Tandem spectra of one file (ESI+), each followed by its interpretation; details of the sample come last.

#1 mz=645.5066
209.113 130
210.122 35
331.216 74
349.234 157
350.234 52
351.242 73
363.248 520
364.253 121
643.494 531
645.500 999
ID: Ion formula probably C38H70NaO6+. This scan alone may not settle the call. Estimated probability 0.75. Elutes at 555 s.
Fragment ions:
  645.500 precursor
  363.248 C20H36NaO4+
  209.113 C10H18NaO3+

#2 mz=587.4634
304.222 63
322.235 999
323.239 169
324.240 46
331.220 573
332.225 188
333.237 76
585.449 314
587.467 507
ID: Ion formula probably C35H64NaO5+. This scan alone may not settle the call. Much of the strong signal is not assigned to this ion. Elutes at 578 s.

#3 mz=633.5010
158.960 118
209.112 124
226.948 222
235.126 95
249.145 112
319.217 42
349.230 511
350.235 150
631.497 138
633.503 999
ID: Ranked ion formulas (unconfirmed): C34H70N2O6P+ 0.15. Elutes at 569 s.

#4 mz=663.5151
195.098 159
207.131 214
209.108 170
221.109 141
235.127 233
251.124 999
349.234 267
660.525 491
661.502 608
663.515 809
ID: Ion formula probably C38H72NaO7+. This scan alone may not settle the call. Elutes at 558 s.

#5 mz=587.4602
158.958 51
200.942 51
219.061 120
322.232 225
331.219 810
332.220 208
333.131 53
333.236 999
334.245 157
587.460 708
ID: Composition C35H64NaO5+; not identified further. This scan alone may not settle the call. Much of the strong signal is not assigned to this ion. Elutes at 586 s.

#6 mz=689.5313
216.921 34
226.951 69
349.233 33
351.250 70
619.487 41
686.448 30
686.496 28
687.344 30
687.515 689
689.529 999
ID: Composition C40H74NaO7+; not identified further. This scan alone may not settle the call. Elutes at 558 s.

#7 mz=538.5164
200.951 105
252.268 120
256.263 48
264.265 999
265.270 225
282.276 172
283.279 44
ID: Composition C34H68NO3+; not identified further. This scan alone may not settle the call. Much of the strong signal is not assigned to this ion. Elutes at 565 s.

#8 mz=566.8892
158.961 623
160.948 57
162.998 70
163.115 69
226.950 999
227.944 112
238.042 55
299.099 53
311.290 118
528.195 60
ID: Likely salt cluster ion: C8O8F12Na5+. Estimated probability 0.53. Elutes at 573 s.

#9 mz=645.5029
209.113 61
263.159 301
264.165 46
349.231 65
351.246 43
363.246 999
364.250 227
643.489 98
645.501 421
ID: Ion formula probably C38H70NaO6+. This scan alone may not settle the call. Much of the strong signal is not assigned to this ion. Elutes at 566 s.

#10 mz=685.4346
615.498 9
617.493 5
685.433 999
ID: Composition C42H63NaO4P+; not identified further. This ion alone may not settle the call. Elutes at 589 s.

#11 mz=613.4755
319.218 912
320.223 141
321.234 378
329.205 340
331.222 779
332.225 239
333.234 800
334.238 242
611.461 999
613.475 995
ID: Ranked ion formulas (unconfirmed): C34H65N2O7+ 0.13. Elutes at 568 s.

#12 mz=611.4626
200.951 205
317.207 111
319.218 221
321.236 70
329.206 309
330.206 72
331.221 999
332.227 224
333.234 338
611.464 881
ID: Likely formula C37H64O5 ([M+Na]+, ion C37H64NaO5+). This scan alone may not settle the call. Estimated probability 0.77. Elutes at 565 s.
Fragment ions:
  611.464 precursor
  331.221 C19H32NaO3+
  329.206 C19H30NaO3+
  317.207 C18H30NaO3+

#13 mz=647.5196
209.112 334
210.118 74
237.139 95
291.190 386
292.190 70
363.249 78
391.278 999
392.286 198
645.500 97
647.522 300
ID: Ranked ion formulas (unconfirmed): C35H71N2O8+ 0.11. Elutes at 587 s.

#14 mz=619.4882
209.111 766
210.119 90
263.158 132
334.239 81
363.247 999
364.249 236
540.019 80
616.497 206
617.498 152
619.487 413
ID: Ion formula probably C38H67O6+. This scan alone may not settle the call. Much of the strong signal is not assigned to this ion. Elutes at 567 s.

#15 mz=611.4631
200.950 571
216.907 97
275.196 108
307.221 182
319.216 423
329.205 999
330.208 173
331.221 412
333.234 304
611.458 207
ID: Ion formula probably C39H63O5+. This scan alone may not settle the call. Much of the strong signal is not assigned to this ion. Elutes at 574 s.

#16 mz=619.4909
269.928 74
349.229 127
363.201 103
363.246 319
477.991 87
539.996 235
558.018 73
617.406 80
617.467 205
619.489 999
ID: Ion formula probably C38H67O6+. This scan alone may not settle the call. Elutes at 554 s.

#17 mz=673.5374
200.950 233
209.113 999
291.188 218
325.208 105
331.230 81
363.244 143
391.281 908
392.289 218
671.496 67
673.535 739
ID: Ion formula probably C40H74NaO6+. This scan alone may not settle the call. Estimated probability 0.69. Elutes at 596 s.
Fragment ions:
  673.535 precursor
  209.113 C10H18NaO3+

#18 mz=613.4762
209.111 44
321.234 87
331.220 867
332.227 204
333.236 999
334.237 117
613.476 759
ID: Ion formula probably C37H66NaO5+. This ion alone may not settle the call. Elutes at 586 s.

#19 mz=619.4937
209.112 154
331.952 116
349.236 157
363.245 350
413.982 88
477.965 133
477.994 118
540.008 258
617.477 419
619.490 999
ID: Ion formula probably C38H67O6+. This scan alone may not settle the call. Elutes at 556 s.

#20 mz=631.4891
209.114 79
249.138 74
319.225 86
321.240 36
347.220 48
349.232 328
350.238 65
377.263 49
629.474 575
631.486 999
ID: Composition C37H68NaO6+; not identified further. This scan alone may not settle the call. Elutes at 555 s.

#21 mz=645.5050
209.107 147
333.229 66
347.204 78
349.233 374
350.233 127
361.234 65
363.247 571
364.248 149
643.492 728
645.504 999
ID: Ion formula probably C38H70NaO6+. This scan alone may not settle the call. Elutes at 557 s.

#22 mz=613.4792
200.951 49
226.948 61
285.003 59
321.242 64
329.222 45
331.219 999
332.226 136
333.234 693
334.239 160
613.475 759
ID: Ion formula probably C37H66NaO5+. This ion alone may not settle the call. Much of the strong signal is not assigned to this ion. Elutes at 590 s.

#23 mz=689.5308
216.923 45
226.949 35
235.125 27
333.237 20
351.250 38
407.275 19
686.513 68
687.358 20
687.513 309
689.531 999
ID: Composition C40H74NaO7+; not identified further. This scan alone may not settle the call. Elutes at 560 s.

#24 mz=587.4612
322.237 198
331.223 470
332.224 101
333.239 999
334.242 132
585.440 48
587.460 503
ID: Ion formula probably C35H64NaO5+. This scan alone may not settle the call. Estimated probability 0.81. Elutes at 584 s.
Fragment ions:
  587.460 precursor
  331.223 C19H32NaO3+

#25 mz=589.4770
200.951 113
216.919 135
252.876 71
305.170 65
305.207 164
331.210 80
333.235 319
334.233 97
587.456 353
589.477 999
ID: Composition C35H66NaO5+; not identified further. This scan alone may not settle the call. Elutes at 566 s.

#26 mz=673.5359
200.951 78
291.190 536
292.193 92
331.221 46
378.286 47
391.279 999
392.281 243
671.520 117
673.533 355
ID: Ion formula probably C40H74NaO6+. Estimated probability 0.70. Elutes at 587 s.
Fragment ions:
  673.533 precursor
  391.279 C22H40NaO4+
  331.221 C19H32NaO3+
  291.190 C16H28NaO3+

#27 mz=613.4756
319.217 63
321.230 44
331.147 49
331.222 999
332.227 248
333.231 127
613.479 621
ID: Ion formula probably C37H66NaO5+. This scan alone may not settle the call. Estimated probability 0.71. Elutes at 578 s.
Fragment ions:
  613.479 precursor
  331.222 C19H32NaO3+

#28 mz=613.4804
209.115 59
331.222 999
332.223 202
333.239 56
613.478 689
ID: Ion formula probably C37H66NaO5+. This ion alone may not settle the call. Estimated probability 0.69. Elutes at 580 s.
Fragment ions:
  613.478 precursor
  331.222 C19H32NaO3+

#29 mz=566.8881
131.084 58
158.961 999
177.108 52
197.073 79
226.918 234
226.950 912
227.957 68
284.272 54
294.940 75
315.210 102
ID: Reads as inorganic or metal-containing ion. Estimated probability 0.80. Elutes at 585 s.

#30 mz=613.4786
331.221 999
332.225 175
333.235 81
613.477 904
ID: Ion formula probably C37H66NaO5+. This ion alone may not settle the call. Estimated probability 0.75. Elutes at 583 s.
Fragment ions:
  613.477 precursor
  331.221 C19H32NaO3+

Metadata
Source given for the study: animalia
Instrument: maXis
Preparation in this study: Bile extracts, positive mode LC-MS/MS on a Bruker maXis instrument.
Material: bile
Method: positive mode LC-MS/MS, maXis
Dataset: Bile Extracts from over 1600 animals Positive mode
